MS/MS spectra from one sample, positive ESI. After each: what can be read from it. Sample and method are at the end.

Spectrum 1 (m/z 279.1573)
++++ (over 70%): 279.155 [C16H23O4+ precursor]
+++ (30 to 70%): 95.085 [C7H11+]; 261.221; 262.224
++ (10 to 30%): 109.101 [C8H13+]; 113.096 [C7H13O+]; 121.101 [C9H13+]; 123.116 [C9H15+]; 135.116 [C10H15+]; 137.096 [C9H13O+]; 149.059 [C9H9O2+]; 149.132 [C11H17+]; 151.111 [C10H15O+]; 159.116 [C12H15+]; 163.111 [C11H15O+]; 243.210; 244.213; 261.182
-> Composition C16H23O4+; not identified further. Estimated probability 0.97. Observed at 6.4 min.

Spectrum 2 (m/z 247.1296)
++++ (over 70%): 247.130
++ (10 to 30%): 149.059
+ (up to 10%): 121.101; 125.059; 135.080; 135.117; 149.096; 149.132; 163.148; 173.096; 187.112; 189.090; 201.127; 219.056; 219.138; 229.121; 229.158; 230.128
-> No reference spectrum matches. No confident formula. Fragments with one fitting formula: 163.148 C12H19+, 149.132 C11H17+, 149.096 C10H13O+, 135.117 C10H15+, 125.059 C7H9O2+, 121.101 C9H13+. Observed at 6.3 min.

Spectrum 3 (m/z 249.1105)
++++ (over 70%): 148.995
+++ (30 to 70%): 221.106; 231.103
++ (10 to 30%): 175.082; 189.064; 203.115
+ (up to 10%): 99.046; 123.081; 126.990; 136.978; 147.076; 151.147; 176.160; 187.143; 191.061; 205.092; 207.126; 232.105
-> Composition C14H17O4+; not identified further. A better scan would help confirm this. Some main peaks are unassigned, so the spectrum may be mixed. Observed at 5.7 min.

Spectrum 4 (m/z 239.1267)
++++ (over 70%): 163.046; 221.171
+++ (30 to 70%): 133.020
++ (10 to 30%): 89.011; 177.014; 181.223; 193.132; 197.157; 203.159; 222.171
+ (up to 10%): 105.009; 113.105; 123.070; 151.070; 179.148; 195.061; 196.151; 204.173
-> Composition C13H19O4+; not identified further. A better scan would help confirm this. Some main peaks are unassigned, so the spectrum may be mixed. Observed at 6.1 min.

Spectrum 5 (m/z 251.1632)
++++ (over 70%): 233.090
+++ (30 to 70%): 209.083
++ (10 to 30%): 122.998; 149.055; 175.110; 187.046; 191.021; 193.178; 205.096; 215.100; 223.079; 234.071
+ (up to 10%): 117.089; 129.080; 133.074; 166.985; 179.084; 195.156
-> Composition C15H23O3+; not identified further. A better scan would help confirm this. Some main peaks are unassigned, so the spectrum may be mixed. Observed at 5.6 min.

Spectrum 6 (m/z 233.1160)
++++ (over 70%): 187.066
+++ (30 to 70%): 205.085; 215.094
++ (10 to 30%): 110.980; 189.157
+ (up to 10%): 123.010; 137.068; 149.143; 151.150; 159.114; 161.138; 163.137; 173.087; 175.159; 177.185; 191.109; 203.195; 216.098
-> Composition C14H17O3+; not identified further. A better scan would help confirm this. Some main peaks are unassigned, so the spectrum may be mixed. Observed at 5.7 min.

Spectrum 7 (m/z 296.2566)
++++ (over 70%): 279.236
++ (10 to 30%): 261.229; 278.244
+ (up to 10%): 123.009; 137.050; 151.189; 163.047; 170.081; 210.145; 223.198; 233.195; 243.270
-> Composition C18H34NO2+; not identified further. A better scan would help confirm this. Some main peaks are unassigned, so the spectrum may be mixed. Observed at 6.3 min.

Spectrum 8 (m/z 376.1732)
++++ (over 70%): 320.112 [C16H18NO6+ loss of C4H8]; 376.173 [C20H26NO6+ precursor]
+++ (30 to 70%): 264.049 [C12H10NO6+]; 319.108
++ (10 to 30%): 263.046
+ (up to 10%): 100.112; 127.940; 128.953; 135.080; 173.213; 191.106 [C12H15O2+]; 209.117 [C12H17O3+]; 275.170; 284.151; 292.173; 300.330; 310.237; 319.168
-> Ion formula probably C20H26NO6+. A better scan would help confirm this. Estimated probability 0.69. Observed at 5.9 min.

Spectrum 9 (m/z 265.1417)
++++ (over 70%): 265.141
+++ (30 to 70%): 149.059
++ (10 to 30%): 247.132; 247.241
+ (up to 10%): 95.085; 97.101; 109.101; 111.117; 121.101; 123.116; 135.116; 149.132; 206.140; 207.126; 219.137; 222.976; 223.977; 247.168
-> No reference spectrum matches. No confident formula. Neutral losses: H2O to 247.132, CH2O2 to 219.137. Fragments with one fitting formula: 149.132 C11H17+, 135.116 C10H15+, 123.116 C9H15+, 121.101 C9H13+, 111.117 C8H15+, 109.101 C8H13+, 97.101 C7H13+, 95.085 C7H11+. Observed at 5.1 min.

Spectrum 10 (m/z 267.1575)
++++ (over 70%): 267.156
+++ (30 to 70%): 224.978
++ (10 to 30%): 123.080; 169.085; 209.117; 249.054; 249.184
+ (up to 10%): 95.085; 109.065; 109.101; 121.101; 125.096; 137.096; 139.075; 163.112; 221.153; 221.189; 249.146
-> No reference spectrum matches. No confident formula. Neutral losses: CH2O2 to 221.153, C6H10O4 to 121.101. Fragments with one fitting formula: 163.112 C11H15O+, 137.096 C9H13O+, 125.096 C8H13O+, 123.080 C8H11O+, 121.101 C9H13+, 109.101 C8H13+, 109.065 C7H9O+, 95.085 C7H11+. Observed at 5.5 min.

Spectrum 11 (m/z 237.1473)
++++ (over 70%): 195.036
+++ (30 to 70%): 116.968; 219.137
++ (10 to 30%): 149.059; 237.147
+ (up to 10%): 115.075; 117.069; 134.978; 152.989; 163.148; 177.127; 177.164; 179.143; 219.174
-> Likely formula C14H20O3 ([M+H]+, ion C14H21O3+). Some main peaks are unassigned, so the spectrum may be mixed. Observed at 6.8 min.

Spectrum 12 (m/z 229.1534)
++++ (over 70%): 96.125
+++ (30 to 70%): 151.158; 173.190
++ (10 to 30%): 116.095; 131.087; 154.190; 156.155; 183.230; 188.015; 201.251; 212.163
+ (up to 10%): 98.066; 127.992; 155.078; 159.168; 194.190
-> Ion formula probably C11H21N2O3+. A better scan would help confirm this. Some main peaks are unassigned, so the spectrum may be mixed. Observed at 5.2 min.

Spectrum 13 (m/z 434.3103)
++++ (over 70%): 376.258 [C21H34N3O3+ loss of C2H6N2]
+++ (30 to 70%): 434.311 [C23H40N5O3+ precursor]
+ (up to 10%): 109.910; 115.074 [C6H11O2+]; 141.978; 154.969; 184.065; 244.998; 290.207; 315.241; 333.205; 345.197; 356.293; 375.298; 423.896
-> Ion formula probably C23H40N5O3+. A better scan would help confirm this. Estimated probability 0.71. Observed at 6.9 min.

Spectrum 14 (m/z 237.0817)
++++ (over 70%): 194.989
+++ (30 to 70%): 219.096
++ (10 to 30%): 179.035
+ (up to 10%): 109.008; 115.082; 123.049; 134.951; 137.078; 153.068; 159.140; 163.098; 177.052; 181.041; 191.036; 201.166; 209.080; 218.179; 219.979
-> Probably not a sample metabolite as such: calcium adduct ion, CaC8H21O3S+. A better scan would help confirm this. Estimated probability 0.91. Observed at 5.8 min.

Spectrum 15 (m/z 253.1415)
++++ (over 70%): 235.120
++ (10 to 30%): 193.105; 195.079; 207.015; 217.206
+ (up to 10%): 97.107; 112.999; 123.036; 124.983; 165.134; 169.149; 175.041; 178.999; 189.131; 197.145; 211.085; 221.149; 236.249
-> Composition C14H21O4+; not identified further. A better scan would help confirm this. Some main peaks are unassigned, so the spectrum may be mixed. Observed at 5.4 min.

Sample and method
Species: Homo sapiens
Mass spectrometer: LTQ Orbitrap Velos
Material: Calu-3 2B4 cells
Time: 3 hours
Treatment: MERS-CoV delta16 mutant infection
Method: lipidomics, positive mode
Study: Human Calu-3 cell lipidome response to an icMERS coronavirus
